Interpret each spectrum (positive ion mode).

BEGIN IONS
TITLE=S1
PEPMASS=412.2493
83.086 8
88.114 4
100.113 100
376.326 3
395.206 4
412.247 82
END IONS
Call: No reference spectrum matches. No confident formula. By mass alone: 100.113 C6H14N+, 83.086 C6H11+. Retention time: 2.3 min.

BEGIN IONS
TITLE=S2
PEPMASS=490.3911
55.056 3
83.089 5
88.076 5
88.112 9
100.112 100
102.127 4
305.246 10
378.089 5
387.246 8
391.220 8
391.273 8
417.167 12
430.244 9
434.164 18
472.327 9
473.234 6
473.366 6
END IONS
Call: Ion formula C30H52NO4+; adduct and structure open. This scan alone may not settle the call. Estimated probability 0.91. Retention time: 2.3 min.
Annotated peaks: 473.366: C30H49O4+ | 305.246: C20H33O2+ | 102.127: C6H16N+ | 100.112: C6H14N+ | 88.112: C5H14N+ | 88.076: C4H10NO+

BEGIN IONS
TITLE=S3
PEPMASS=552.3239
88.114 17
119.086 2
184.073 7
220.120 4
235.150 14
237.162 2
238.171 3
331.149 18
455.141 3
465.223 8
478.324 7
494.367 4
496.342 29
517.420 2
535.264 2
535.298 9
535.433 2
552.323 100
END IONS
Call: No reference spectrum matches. No confident formula. Precursor loses NH3 to 535.298, C2H2O3 to 478.324. By mass alone: 119.086 C9H11+. Retention time: 2.3 min.

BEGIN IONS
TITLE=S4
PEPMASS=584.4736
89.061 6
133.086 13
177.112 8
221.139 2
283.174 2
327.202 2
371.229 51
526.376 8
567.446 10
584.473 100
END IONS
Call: [M+NH4]+ of C30H62O9; a weak lead is CCCCCCCCCCCCCCOCCOCCOCCOCCOCCOCCOCCOCCO or something close to it. Class: Organooxygen compounds. Estimated probability 0.51. Retention time: 2.3 min.
Annotated peaks: 584.473: C30H66NO9+ (precursor) | 567.446: C30H63O9+ | 371.229: C16H35O9+ | 327.202: C14H31O8+ | 177.112: C8H17O4+ | 133.086: C6H13O3+
Chance of each structure for C30H62O9 [M+NH4]+: CCCCCCCCCCCCCCOCCOCCOCCOCCOCCOCCOCCOCCO 39% | CCCCCCCCCCCCC(C)OCCOCCOCCOCCOCCOCCOCCOCCO (in silico) 5% | other 56%

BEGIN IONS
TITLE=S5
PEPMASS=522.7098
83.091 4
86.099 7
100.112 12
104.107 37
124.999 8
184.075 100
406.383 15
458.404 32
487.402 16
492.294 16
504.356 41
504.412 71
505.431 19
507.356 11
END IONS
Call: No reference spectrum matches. No confident formula. By mass alone: 104.107 C5H14NO+, 100.112 C6H14N+. Retention time: 2.4 min.

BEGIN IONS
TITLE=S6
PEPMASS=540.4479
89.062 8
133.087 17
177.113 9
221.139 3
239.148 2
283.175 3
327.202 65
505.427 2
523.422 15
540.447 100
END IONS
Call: Ion C28H62NO8+, likely [M+NH4]+ of C28H58O8; structure open. Estimated probability 0.87. Retention time: 2.4 min.
Annotated peaks: 540.447: C28H62NO8+ (precursor) | 523.422: C28H59O8+ | 327.202: C14H31O8+ | 283.175: C12H27O7+
Chance of each structure for C28H58O8 [M+NH4]+: CCCCCCCCCCCCCCOCCOCCOCCOCCOCCOCCOCCO 26% | CCCCCCCCCCCCC(C)OCCOCCOCCOCCOCCOCCOCCO (in silico) 6% | other 68%

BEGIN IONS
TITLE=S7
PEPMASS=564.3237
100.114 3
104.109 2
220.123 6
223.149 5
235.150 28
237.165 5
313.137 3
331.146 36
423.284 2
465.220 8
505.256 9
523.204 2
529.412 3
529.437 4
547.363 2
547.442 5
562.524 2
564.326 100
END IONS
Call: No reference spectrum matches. Tentative formulas, best first: C34H47NO4P+ 0.13. Retention time: 2.4 min.

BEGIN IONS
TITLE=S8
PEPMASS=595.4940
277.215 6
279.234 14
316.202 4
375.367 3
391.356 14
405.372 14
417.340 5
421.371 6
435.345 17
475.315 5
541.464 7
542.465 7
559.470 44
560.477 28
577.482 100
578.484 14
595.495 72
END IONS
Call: Best ion formula, uncertain: C36H67O6+. This scan alone may not settle the call. Estimated probability 0.75. Retention time: 2.4 min.
Annotated peaks: 595.495: C36H67O6+ (precursor) | 577.482: C36H65O5+ | 541.464: C36H61O3+ | 435.345: C27H47O4+ | 405.372: C27H49O2+ | 391.356: C26H47O2+ | 279.234: C18H31O2+

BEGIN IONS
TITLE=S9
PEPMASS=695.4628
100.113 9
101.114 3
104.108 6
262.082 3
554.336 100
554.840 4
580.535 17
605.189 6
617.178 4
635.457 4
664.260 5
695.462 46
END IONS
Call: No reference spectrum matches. No confident formula. By mass alone: 104.108 C5H14NO+, 100.113 C6H14N+. Retention time: 2.4 min.

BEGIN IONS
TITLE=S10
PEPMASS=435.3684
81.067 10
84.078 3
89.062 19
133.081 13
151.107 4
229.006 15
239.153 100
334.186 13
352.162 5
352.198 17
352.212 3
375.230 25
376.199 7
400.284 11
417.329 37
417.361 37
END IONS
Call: Best ion formula, uncertain: C24H51O6+. This scan alone may not settle the call. Retention time: 2.5 min.

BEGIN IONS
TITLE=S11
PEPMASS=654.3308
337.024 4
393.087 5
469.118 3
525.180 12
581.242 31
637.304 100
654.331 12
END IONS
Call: [M+NH4]+ of C33H50O8P2; best candidate, uncertain: CC(C)(C)c1ccc(OP2(=O)OCC3(CO2)COP(=O)(Oc2ccc(C(C)(C)C)cc2C(C)(C)C)OC3)c(C(C)(C)C)c1. Estimated probability 0.63. Retention time: 2.5 min.
Annotated peaks: 654.331: C33H54NO8P2+ (precursor) | 637.304: C33H51O8P2+ | 581.242: C29H43O8P2+ | 525.180: C25H35O8P2+ | 393.087: C15H23O8P2+
Chance of each structure for C33H50O8P2 [M+NH4]+: CC(C)(C)c1ccc(OP2(=O)OCC3(CO2)COP(=O)(Oc2ccc(C(C)(C)C)cc2C(C)(C)C)OC3)c(C(C)(C)C)c1 63% | other 37%

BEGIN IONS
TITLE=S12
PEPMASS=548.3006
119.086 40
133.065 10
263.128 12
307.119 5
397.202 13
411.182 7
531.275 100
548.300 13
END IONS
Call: Ion C33H42NO6+, likely [M+NH4]+ of C33H38O6; structure open. Estimated probability 0.90. Retention time: 2.5 min.
Annotated peaks: 548.300: C33H42NO6+ (precursor) | 531.275: C33H39O6+ | 411.182: C24H27O6+ | 397.202: C24H29O5+ | 307.119: C16H19O6+ | 263.128: C15H19O4+ | 133.065: C9H9O+ | 119.086: C9H11+

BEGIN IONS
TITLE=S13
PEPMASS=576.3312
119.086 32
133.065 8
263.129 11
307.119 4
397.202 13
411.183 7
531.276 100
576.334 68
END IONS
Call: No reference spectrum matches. Tentative formulas, best first: C35H46NO6+ 0.41. Precursor loses C2H7N to 531.276. By mass alone: 119.086 C9H11+. Retention time: 2.5 min.

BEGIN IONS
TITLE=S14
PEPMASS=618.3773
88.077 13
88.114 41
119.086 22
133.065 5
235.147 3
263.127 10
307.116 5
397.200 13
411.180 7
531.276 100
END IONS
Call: Best ion formula, uncertain: C29H58NNaO9P+. Another ion of the same compound would help confirm this. Retention time: 2.5 min.

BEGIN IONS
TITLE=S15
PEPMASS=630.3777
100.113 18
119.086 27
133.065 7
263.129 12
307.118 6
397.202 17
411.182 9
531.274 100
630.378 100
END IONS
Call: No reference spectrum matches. Tentative formulas, best first: C32H57NO9P+ 0.24; C39H52NO6+ 0.19. By mass alone: 119.086 C9H11+. Retention time: 2.5 min.

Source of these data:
Run type: pooled QC
Method: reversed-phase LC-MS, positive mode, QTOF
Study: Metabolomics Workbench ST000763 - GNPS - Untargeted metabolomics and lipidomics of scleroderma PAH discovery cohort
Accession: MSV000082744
